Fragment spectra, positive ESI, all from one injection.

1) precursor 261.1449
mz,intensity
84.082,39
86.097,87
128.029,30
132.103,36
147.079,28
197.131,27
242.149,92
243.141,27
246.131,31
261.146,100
Composition C11H21N2O5+; not identified further. A better scan would help confirm this. RT 0.6 min.

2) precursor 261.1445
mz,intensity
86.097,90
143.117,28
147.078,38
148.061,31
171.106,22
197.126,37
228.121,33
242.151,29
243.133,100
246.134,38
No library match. No formula scored well. Neutral losses: H2O to 243.133. By mass alone: 86.097 C5H12N+. RT 0.6 min.

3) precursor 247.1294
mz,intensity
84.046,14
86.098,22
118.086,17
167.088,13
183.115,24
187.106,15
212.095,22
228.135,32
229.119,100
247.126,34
Ion formula probably C10H19N2O5+. A better scan would help confirm this. RT 0.6 min.

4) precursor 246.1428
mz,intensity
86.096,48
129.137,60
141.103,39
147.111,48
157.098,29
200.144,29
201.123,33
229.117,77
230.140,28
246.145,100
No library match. No formula scored well. Neutral losses: NH3 to 229.117. By mass alone: 86.096 C5H12N+. RT 0.6 min.

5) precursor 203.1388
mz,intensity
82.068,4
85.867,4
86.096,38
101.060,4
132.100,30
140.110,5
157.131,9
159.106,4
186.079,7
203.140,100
Likely formula C9H18N2O3 ([M+H]+, ion C9H19N2O3+). RT 0.6 min.

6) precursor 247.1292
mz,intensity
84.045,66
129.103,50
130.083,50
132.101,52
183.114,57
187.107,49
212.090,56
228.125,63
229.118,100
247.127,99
Ion formula probably C10H19N2O5+. A better scan would help confirm this. RT 0.6 min.

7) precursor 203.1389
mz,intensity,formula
86.097,42,C5H12N+ (C4H7NO3 lost)
115.060,5,
130.085,7,
132.102,42,C6H14NO2+ (C3H5NO lost)
138.058,5,
157.133,17,C8H17N2O+ (CH2O2 lost)
158.117,19,C8H16NO2+ (CH3NO lost)
183.117,5,
184.099,9,
203.140,100,C9H19N2O3+ precursor
Likely formula C9H18N2O3 ([M+H]+, ion C9H19N2O3+). Class: Carboxylic acids and derivatives. (p = 0.82). RT 0.6 min.
Structure candidates for C9H18N2O3 [M+H]+, most likely first: 0.22 Ala-Ile, CCC(C)C(NC(=O)C(C)N)C(=O)O | 0.09 Ala-Leu, CC(C)CC(NC(=O)C(C)N)C(=O)O | 0.69 not listed

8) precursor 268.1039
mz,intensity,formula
120.082,7,
136.062,100,C5H6N5+ protonated adenine
137.046,31,C5H5N4O+ (C5H9NO3 lost)
137.065,8,
152.058,15,C7H8N2O2+•
197.056,5,C8H9N2O4+ (C2H5N3 lost)
251.083,3,
268.104,37,C10H14N5O4+ precursor
[M+H]+ of C10H13N5O4, probably Adenosine, Nc1ncnc2c1ncn2C1OC(CO)C(O)C1O. (p = 0.82). RT 0.6 min.
Structure candidates for C10H13N5O4 [M+H]+, most likely first: 0.82 Adenosine, Nc1ncnc2c1ncn2C1OC(CO)C(O)C1O | 0.18 not listed

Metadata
Organism or sample type: Mus musculus
MS platform: maXis
Study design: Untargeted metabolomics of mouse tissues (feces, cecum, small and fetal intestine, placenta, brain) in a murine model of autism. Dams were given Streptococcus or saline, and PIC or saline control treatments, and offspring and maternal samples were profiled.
Sample: treatment: saline control; material: cecum
Study: CalTech murine model autism study
Repository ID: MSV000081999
